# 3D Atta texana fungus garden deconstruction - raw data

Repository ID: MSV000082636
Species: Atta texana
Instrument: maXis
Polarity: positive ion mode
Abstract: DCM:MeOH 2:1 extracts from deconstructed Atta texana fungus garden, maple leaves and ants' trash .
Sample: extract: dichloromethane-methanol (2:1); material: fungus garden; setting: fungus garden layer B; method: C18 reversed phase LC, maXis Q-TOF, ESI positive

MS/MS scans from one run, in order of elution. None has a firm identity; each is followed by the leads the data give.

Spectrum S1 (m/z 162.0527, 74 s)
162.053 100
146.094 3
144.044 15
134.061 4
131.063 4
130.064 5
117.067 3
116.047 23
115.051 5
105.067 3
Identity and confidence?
Composition C7H9NNaO2+; not identified further. A better scan would help confirm this.

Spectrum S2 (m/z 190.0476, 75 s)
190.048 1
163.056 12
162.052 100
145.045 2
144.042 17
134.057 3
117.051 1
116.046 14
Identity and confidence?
Neutral losses: CO to 162.052, CH2O2 to 144.042, C2H2O3 to 116.046. Ranked ion formulas (unconfirmed): C8H9NNaO3+ 0.09. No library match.

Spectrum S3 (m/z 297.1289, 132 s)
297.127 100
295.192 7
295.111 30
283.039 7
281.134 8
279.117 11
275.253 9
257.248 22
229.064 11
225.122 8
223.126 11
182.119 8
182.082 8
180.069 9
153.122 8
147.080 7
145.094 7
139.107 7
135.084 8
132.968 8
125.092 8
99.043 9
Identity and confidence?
No formula scored well. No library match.

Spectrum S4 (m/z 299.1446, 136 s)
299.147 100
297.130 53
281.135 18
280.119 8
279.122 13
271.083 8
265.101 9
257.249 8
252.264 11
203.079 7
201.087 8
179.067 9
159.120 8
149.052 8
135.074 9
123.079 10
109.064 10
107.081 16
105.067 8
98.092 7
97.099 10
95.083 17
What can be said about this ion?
Ion formula probably C13H24NaO6+. A better scan would help confirm this.

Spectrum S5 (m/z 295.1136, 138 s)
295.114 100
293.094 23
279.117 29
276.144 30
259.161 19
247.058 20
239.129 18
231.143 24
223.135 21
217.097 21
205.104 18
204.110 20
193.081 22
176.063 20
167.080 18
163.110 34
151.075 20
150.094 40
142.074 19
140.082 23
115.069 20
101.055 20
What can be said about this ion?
Ion formula probably C13H20NaO6+. A better scan would help confirm this. Much of the strong signal is not assigned to this ion.

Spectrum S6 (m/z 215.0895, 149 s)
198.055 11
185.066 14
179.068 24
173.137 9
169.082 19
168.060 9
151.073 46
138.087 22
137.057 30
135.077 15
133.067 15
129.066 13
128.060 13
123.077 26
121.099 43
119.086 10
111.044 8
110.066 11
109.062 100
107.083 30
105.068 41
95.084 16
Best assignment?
Ion formula probably C10H15O5+. Much of the strong signal is not assigned to this ion.

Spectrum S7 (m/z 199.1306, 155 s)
197.067 6
181.071 5
165.086 7
154.068 9
151.029 5
147.049 4
145.030 4
141.067 4
135.112 8
133.068 4
124.108 8
123.079 9 C6H12NaO+ loss of C3H8O2
122.100 7
121.098 100
119.083 19
112.111 4
109.098 7
107.085 4 C8H11+ loss of CH9NaO3
106.072 8
105.066 60
97.062 5 C4H10NaO+ loss of C5H10O2
95.084 6
Identity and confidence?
Ion C9H20NaO3+, likely [M+Na]+ of C9H20O3; structure open. A better scan would help confirm this.

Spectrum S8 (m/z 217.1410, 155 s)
215.083 7
199.076 6
182.126 5
181.121 10
177.110 4
163.109 4
145.102 7
145.065 4
137.096 5
135.114 16
133.033 5
127.069 4
125.094 11 C6H14NaO+ loss of C3H8O3
124.044 5
123.078 14
122.101 18
121.099 100
119.080 5
109.093 6
107.079 6
105.067 26
97.064 7 C6H9O+ loss of C3H13NaO3
Which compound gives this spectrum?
Ion formula probably C9H22NaO4+. Another ion of the same compound would help confirm this.
